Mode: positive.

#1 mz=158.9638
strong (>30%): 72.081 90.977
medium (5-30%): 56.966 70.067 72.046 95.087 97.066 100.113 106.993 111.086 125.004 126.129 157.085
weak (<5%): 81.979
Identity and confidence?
No annotation. RT 287 s.

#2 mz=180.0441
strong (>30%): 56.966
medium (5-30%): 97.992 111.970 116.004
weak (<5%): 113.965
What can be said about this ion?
Probably not a sample metabolite as such: calcium adduct ion, CaC6H10N3O+. RT 284 s.

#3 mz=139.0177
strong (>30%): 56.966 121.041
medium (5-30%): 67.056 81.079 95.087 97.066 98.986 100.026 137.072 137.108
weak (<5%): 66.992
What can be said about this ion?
Probably not a sample metabolite as such: calcium adduct ion, CaC4H7N2O+. This scan alone may not settle the call. RT 281 s.

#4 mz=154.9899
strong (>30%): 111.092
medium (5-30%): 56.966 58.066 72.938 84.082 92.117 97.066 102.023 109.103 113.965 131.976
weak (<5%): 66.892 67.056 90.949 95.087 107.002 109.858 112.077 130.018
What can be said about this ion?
Not annotated. RT 286 s.

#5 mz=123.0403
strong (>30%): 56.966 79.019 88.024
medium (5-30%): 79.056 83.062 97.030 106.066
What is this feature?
Unknown. RT 285 s.

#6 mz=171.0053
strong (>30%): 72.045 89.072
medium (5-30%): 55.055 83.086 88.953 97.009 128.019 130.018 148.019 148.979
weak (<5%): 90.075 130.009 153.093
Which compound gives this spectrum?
Not annotated. RT 288 s.

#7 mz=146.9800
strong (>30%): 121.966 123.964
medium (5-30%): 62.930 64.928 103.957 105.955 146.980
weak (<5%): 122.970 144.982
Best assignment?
Reads as inorganic or metal-containing ion. RT 290 s.

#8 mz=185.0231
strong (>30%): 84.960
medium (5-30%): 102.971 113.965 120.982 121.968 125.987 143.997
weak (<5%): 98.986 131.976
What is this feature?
Probably not a sample metabolite as such: calcium adduct ion, CaC6H8N3Na+. RT 281 s.

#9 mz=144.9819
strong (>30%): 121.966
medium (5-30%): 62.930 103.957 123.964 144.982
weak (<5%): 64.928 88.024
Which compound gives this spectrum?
Reads as inorganic or metal-containing ion. RT 290 s.

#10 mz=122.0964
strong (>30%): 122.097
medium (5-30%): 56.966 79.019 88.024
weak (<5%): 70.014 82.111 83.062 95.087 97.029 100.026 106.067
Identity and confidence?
The ion is C8H12N+. This scan alone may not settle the call. RT 287 s.

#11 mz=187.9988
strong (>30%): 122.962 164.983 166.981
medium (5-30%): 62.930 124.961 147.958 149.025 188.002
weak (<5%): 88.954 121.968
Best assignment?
Reads as inorganic or metal-containing ion. RT 282 s.

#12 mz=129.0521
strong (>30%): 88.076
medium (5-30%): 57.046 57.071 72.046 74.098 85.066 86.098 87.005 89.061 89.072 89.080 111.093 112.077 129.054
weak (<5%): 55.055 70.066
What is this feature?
Fragments with one fitting formula: 89.061 C4H9O2+, 57.071 C4H9+. Often a marker: 89.061 (polyethylene glycol unit); isomers are possible. RT 286 s.

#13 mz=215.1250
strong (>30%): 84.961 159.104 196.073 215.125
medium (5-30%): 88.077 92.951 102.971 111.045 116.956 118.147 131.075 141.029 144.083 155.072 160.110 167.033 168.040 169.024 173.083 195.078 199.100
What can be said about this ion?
No annotation. RT 280 s.

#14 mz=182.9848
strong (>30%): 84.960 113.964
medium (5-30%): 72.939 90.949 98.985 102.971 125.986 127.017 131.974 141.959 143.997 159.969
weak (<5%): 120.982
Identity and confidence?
Reads as inorganic or metal-containing ion. This scan alone may not settle the call. RT 285 s.

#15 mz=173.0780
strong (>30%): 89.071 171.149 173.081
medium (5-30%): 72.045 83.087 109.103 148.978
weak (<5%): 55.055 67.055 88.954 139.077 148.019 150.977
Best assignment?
Unassigned. RT 280 s.

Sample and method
Species named by the depositors: Law enforcement seizures, Powder
Preparation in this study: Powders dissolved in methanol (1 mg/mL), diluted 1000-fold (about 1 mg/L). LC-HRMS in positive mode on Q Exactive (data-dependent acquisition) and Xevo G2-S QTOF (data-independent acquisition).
Extract: methanol
Material: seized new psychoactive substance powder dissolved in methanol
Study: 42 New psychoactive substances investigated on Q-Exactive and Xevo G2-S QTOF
